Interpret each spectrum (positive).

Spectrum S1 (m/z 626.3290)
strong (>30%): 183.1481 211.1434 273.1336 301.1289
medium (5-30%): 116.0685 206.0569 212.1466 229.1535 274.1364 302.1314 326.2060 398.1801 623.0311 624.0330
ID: Ion C31H44N7O7+, likely [M+H]+ of C31H43N7O7; structure open. Observed at 391 s.
Peaks:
  m/z 183.1481 C10H19N2O+
  m/z 211.1434 C11H19N2O2+
  m/z 229.1535 C11H21N2O3+
  m/z 301.1289 C15H17N4O3+
  m/z 398.1801 C20H24N5O4+

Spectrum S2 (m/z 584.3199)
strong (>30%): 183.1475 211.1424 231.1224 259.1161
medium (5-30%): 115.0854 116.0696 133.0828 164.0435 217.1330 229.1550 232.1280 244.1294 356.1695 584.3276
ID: Low-mass fragments fit 116.0696 C5H10NO2+, 115.0854 C5H11N2O+. Formula: undetermined. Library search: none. Observed at 392 s.

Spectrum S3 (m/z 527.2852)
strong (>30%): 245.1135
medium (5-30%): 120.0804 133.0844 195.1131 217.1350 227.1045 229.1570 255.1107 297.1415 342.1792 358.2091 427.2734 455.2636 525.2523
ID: Low-mass fragments fit 120.0804 C8H10N+. Formula: undetermined. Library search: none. Observed at 395 s.

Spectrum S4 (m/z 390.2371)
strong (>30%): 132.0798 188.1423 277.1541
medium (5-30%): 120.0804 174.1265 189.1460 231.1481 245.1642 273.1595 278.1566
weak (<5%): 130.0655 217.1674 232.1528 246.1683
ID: Ion formula probably C21H32N3O4+. Observed at 396 s.
Peaks:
  m/z 120.0804 C8H10N+
  m/z 132.0798 C9H10N+
  m/z 174.1265 C12H16N+
  m/z 188.1423 C13H18N+
  m/z 231.1481 C14H19N2O+
  m/z 245.1642 C15H21N2O+
  m/z 273.1595 C16H21N2O2+
  m/z 277.1541 C15H21N2O3+

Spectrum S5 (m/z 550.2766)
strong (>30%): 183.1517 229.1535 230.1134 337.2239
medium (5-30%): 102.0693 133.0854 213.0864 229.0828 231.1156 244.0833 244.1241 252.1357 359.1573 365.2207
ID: Formula: undetermined. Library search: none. Observed at 400 s.

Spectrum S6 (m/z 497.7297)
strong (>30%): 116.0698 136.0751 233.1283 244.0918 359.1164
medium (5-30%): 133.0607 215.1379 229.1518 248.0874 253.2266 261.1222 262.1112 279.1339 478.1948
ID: Low-mass fragments fit 116.0698 C5H10NO2+. Formula: undetermined. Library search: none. Observed at 406 s.

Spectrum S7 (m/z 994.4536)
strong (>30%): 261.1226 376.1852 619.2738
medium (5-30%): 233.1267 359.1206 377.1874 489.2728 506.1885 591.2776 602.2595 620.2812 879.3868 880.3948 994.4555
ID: Ion formula probably C47H64N9O15+. Observed at 406 s.
Peaks:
  m/z 233.1267 C13H17N2O2+
  m/z 261.1226 C14H17N2O3+
  m/z 994.4555 precursor

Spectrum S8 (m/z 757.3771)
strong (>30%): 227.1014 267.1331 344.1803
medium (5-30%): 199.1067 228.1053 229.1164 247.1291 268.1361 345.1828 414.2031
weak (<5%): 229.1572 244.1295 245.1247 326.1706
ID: Ion formula probably C37H53N6O11+. Observed at 409 s.
Peaks:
  m/z 199.1067 C9H15N2O3+
  m/z 227.1014 C10H15N2O4+
  m/z 229.1164 C10H17N2O4+
  m/z 229.1572 C16H21O+
  m/z 326.1706 C15H24N3O5+
  m/z 344.1803 C15H26N3O6+

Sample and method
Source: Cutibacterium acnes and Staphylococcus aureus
Mass spectrometer: maXis
Preparation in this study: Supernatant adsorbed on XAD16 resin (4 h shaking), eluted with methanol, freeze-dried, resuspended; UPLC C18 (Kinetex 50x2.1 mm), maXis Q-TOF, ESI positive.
Sample: treatment: coculture; medium: BHI liquid medium; method: C18 reversed phase, ESI positive, maXis Q-TOF; strain: KPA171202 and JE2; material: culture supernatant XAD16 extract; setting: anaerobic culture
Data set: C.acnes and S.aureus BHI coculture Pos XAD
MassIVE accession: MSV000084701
